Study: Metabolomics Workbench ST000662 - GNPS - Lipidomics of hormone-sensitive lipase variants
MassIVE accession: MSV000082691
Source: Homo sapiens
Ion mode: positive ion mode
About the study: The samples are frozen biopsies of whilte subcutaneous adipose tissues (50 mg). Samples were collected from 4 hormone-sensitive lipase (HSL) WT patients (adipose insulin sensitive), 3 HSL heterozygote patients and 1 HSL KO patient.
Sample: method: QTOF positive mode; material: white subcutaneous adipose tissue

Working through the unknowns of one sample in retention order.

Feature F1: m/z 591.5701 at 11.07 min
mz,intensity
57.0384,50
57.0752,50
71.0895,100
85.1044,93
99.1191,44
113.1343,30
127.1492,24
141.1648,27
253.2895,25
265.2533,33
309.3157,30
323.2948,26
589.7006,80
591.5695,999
Fragments with one fitting formula: 141.1648 C10H21+, 127.1492 C9H19+. No formula scored well. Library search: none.

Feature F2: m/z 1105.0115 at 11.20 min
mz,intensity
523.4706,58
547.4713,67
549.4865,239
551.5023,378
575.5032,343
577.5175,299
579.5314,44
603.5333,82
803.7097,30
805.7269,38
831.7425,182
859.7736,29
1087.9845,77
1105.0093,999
The ion is C69H134NO8+. Much of the strong signal is not assigned to this ion.

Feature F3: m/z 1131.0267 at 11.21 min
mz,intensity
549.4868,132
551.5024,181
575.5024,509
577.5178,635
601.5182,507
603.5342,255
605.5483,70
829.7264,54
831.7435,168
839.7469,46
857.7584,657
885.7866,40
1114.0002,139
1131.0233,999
C71H136NO8+; most likely C71H132O8 as [M+NH4]+. No structure assigned. Much of the strong signal is not assigned to this ion.

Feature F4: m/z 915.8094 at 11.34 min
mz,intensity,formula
59.0642,50,
599.5020,10,
601.5193,120,
602.5237,33,
603.5329,88,
604.5416,14,
615.5300,17,C35H71N2O6+
616.5061,14,C39H68O5+•
616.5374,38,
617.5535,13,C40H73O4+
618.5565,24,
898.7713,44,
900.8425,12,
915.8130,999,C57H107N2O6+ (precursor)
Tentative composition C57H107N2O6+. Another ion of the same compound would help confirm this. Confidence 0.76.

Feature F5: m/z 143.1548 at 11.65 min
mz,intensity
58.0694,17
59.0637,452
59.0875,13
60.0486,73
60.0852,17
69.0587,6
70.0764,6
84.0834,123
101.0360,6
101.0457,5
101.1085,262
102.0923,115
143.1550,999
Tentative composition C8H19N2+. This spectrum alone may not be enough to confirm it.

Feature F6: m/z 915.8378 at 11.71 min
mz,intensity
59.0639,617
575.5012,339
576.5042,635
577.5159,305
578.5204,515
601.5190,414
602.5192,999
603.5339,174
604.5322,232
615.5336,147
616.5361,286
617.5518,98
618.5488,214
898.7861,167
The ion is C59H111O6+.

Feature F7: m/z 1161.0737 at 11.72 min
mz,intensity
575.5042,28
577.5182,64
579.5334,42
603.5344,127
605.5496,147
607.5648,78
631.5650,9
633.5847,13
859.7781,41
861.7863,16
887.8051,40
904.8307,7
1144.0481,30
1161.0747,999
Tentative composition C73H142NO8+.

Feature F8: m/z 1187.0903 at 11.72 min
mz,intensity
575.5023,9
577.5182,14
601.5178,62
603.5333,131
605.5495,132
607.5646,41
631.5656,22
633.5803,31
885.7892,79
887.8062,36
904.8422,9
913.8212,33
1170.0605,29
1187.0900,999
Tentative composition C75H144NO8+.

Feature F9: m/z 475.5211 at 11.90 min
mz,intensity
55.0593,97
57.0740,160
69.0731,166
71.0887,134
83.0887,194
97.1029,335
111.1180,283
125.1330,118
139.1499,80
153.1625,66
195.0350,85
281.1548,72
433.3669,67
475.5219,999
Fragments with one fitting formula: 125.1330 C9H17+, 111.1180 C8H15+. No formula scored well. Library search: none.

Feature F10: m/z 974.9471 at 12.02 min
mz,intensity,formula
575.5015,11,
589.5547,33,
603.5348,127,
605.5533,17,
673.5196,10,
673.6498,80,C45H85O3+
675.6649,999,C45H87O3+
677.6802,228,C45H89O3+
701.6817,64,C47H89O3+
703.6939,36,
957.9191,110,C63H121O5+ (NH3 lost)
974.9434,821,C63H124NO5+ (precursor)
Tentative composition C63H124NO5+.

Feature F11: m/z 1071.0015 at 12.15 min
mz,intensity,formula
575.5047,12,
601.5196,182,C39H69O4+
603.5340,20,C39H71O4+
629.5504,9,
743.6919,8,
745.7039,14,C49H93O4+
769.7136,5,
771.7230,227,C51H95O4+
773.7387,199,C51H97O4+
797.7402,9,
799.7552,6,
1053.9786,35,C69H129O6+ (NH3 lost)
1067.5996,5,
1071.0051,999,C69H132NO6+ (precursor)
C69H132NO6+; most likely C69H128O6 as [M+NH4]+. No structure assigned. Likely class: Glycerolipids. Confidence 0.90.

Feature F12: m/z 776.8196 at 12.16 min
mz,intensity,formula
71.0869,22,
141.1640,20,C10H21+
185.1525,22,C11H21O2+
247.2423,69,C18H31+
255.2326,31,C16H31O2+
265.2527,120,C18H33O+
283.2628,300,C18H35O2+
323.3674,20,C23H47+
477.5394,239,C34H69+
503.5578,38,C36H71+
505.5770,27,
519.4406,23,
759.7958,354,C52H103O2+ (NH3 lost)
776.8212,999,C52H106NO2+ (precursor)
C52H106NO2+; most likely C52H102O2 as [M+NH4]+. No structure assigned. Likely class: Fatty Acyls. Confidence 0.89.
Chance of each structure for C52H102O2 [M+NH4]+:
- 0.16 31-methyltritriacontyl (Z)-octadec-9-enoate, CCCCCCCCC=CCCCCCCCC(=O)OCCCCCCCCCCCCCCCCCCCCCCCCCCCCCCC(C)CC
- 0.08 32-methyltritriacontyl (Z)-octadec-9-enoate, CCCCCCCCC=CCCCCCCCC(=O)OCCCCCCCCCCCCCCCCCCCCCCCCCCCCCCCC(C)C
- 0.07 tetratriacontyl (Z)-octadec-9-enoate, CCCCCCCCC=CCCCCCCCC(=O)OCCCCCCCCCCCCCCCCCCCCCCCCCCCCCCCCCC
- 0.06 CCCCCCCCC=CCCCCCCCC(=O)OCCC(C)CC(CCC(CC)CC(C)C(CC)CC(C)CCCC(C)CCCCCC)C(C)C
- 0.63 something else

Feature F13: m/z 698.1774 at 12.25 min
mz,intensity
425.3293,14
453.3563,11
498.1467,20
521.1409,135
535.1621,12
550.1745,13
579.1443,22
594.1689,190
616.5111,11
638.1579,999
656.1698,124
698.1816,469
Precursor loses C2H2O to 656.1698, C2H4O2 to 638.1579. No formula scored well. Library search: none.

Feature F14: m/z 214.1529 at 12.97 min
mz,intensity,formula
70.0670,27,
77.0419,45,
84.0838,47,
85.0419,100,
113.0352,466,C4H5N2O2+
127.0869,290,C6H11N2O+ (C4H9NO lost)
131.0817,56,C5H11N2O2+ (C5H9N lost)
141.0008,45,
155.0819,403,C7H11N2O2+ (C3H9N lost)
172.1068,37,
172.1449,54,C8H18N3O+ (C2H2O lost)
197.1290,999,C10H17N2O2+ (NH3 lost)
200.9853,41,
214.1545,553,C10H20N3O2+ (precursor)
C10H20N3O2+; most likely C10H19N3O2 as [M+H]+. No structure assigned. Confidence 0.76.

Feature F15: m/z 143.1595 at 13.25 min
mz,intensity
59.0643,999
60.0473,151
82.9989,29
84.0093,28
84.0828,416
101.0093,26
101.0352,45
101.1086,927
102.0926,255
No formula scored well. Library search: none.

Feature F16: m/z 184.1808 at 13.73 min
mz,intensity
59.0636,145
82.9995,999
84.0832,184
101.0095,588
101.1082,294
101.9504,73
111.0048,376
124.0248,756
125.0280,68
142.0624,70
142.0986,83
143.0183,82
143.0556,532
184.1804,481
Tentative composition C10H22N3+. Another ion of the same compound would help confirm this. Much of the strong signal is not assigned to this ion.

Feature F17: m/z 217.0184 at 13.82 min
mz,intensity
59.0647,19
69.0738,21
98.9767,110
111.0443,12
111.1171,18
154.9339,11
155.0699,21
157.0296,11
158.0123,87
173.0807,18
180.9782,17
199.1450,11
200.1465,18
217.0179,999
No formula scored well. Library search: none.

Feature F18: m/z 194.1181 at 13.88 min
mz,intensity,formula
58.0680,39,
77.0408,39,
88.9373,26,
98.9756,29,
107.0497,278,C7H7O+ (C4H9NO lost)
114.9530,44,
116.9684,856,
134.9800,69,
135.0442,622,C8H7O2+ (C3H9N lost)
152.0818,52,
152.1180,25,
152.9890,27,
158.0084,39,
194.1178,999,C11H16NO2+ (precursor)
The ion is C11H16NO2+. Confidence 0.98.
